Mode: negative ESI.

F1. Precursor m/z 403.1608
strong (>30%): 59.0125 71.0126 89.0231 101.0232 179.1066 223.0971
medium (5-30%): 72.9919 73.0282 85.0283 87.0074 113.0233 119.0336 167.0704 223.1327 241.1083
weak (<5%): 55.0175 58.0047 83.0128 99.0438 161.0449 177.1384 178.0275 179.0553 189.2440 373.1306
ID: Precursor loses C6H10O5 to 241.1083, C6H12O6 to 223.0971. CE 27.5.

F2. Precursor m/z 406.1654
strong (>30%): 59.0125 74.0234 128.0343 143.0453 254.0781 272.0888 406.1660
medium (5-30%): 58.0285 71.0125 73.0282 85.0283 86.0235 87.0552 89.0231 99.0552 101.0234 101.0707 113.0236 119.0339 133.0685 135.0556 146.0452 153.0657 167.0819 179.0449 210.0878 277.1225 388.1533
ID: Composition C16H28N3O7S-; not identified further. Likely class: Carboxylic acids and derivatives. CE 27.5.

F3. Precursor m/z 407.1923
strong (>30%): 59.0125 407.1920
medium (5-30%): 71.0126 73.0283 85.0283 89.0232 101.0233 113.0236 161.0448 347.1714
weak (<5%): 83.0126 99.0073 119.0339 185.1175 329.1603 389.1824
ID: Candidate ion formulas, none certain: C19H27N4O6- 0.16. CE 27.5.

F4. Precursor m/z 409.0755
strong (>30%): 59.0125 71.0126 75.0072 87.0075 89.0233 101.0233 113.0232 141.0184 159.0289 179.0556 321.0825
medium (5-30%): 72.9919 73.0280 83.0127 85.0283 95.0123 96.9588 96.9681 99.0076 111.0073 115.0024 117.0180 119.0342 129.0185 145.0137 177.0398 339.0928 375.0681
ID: Reads as magnesium adduct ion (MgC18H18O8Na-). CE 27.5.

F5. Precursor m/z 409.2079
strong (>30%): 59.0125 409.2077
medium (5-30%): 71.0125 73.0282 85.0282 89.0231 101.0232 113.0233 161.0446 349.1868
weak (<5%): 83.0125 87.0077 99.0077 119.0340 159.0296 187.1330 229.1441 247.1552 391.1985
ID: Precursor loses C2H4O2 to 349.1868. Candidate ion formulas, none certain: C19H29N4O6- 0.48. CE 27.5.

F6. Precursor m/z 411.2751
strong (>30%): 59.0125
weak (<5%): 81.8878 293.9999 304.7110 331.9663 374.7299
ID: Best ion formula, uncertain: C23H39O6-. CE 27.5.

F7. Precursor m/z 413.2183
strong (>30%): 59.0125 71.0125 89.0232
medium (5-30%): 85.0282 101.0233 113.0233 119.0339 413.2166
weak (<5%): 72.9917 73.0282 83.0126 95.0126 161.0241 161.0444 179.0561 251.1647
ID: Candidate ion formulas, none certain: C22H29N4O4- 0.13. CE 27.5.

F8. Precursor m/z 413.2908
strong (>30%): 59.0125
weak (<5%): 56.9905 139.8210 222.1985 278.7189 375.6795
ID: Ion C23H41O6-, likely [M-H]- of C23H42O6; structure open. CE 27.5.

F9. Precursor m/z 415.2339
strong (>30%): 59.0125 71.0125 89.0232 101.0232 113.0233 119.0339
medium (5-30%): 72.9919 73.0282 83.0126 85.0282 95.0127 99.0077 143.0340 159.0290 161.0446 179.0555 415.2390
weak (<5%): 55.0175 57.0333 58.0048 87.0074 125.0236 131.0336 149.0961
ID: Candidate ion formulas, none certain: C22H31N4O4- 0.15. CE 27.5.

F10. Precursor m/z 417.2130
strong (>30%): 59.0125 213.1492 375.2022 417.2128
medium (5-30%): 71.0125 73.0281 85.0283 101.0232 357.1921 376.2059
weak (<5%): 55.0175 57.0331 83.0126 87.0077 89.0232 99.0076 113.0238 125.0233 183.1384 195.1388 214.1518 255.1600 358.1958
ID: Precursor loses C2H2O to 375.2022, C2H4O2 to 357.1921. CE 27.5.

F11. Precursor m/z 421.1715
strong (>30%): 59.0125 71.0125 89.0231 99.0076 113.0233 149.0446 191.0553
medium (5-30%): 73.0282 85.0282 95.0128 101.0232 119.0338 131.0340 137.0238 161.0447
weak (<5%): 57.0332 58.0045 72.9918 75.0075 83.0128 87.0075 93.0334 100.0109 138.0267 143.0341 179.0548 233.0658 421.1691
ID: Best ion formula, uncertain: C18H29O11-. This spectrum alone may not be enough to confirm it. CE 27.5.

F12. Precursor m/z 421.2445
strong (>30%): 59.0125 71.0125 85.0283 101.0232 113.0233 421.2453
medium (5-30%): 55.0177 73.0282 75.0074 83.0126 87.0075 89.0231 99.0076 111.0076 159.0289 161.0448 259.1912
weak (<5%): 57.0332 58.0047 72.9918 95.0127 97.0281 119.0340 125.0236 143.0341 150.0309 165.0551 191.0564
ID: Candidate ion formulas, none certain: C21H33N4O5- 0.11. CE 27.5.

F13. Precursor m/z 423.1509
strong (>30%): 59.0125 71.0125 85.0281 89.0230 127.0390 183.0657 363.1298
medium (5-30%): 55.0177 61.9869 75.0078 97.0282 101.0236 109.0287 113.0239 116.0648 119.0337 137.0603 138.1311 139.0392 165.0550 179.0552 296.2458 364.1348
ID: Precursor loses C2H4O2 to 363.1298. Best ion formula, uncertain: C17H27O12-. CE 27.5.

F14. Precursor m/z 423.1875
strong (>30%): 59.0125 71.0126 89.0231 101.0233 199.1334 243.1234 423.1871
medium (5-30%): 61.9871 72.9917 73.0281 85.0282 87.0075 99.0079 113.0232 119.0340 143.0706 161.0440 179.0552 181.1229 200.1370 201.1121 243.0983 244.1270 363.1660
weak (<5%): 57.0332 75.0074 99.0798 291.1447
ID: Precursor loses C2H4O2 to 363.1660. Composition C18H31O11-; not identified further. CE 27.5.

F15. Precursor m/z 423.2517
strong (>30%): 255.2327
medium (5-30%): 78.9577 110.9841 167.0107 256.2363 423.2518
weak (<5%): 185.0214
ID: Candidate ion formulas, none certain: C20H40O7P- 0.16. CE 27.5.

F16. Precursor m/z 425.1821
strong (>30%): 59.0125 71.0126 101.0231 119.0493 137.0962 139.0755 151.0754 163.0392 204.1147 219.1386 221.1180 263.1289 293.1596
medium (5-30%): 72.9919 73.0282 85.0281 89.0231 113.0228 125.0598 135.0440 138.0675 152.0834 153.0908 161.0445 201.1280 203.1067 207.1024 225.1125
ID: Precursor loses C6H10O5 to 263.1289. Small ions: 152.0834 C7H10N3O-, 138.0675 C6H8N3O-. Candidate ion formulas, none certain: C22H25N4O5- 0.38. CE 27.5.

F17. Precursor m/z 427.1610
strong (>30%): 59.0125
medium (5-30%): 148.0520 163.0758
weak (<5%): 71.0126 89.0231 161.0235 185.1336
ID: Best ion formula, uncertain: C20H27O10-. This spectrum alone may not be enough to confirm it. CE 27.5.

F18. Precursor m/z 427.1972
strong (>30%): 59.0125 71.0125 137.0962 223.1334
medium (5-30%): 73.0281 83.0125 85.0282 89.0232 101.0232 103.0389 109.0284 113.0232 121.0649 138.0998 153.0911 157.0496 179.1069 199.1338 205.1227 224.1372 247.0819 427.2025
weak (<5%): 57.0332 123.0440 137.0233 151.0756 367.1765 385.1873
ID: Main product ions: 367.1765 C19H27O7-, 247.0819 C10H15O7-, 223.1334 C13H19O3-, 205.1227 C13H17O2-, 199.1338 C11H19O3-, 179.1069 C11H15O2-. Ion C21H31O9-, likely [M-H]- of C21H32O9; structure open. CE 27.5.

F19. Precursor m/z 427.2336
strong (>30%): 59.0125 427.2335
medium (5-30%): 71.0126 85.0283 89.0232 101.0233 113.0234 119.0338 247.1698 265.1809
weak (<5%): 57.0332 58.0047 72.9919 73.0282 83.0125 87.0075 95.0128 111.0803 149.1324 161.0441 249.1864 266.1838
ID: Precursor loses C6H10O5 to 265.1809, C6H12O6 to 247.1698. CE 27.5.

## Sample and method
Species named by the depositors: Catalpa ovata
Instrument: Q Exactive
Study: Reference metabolome of Catalpa ovata, several tissues, redundant spectra removed
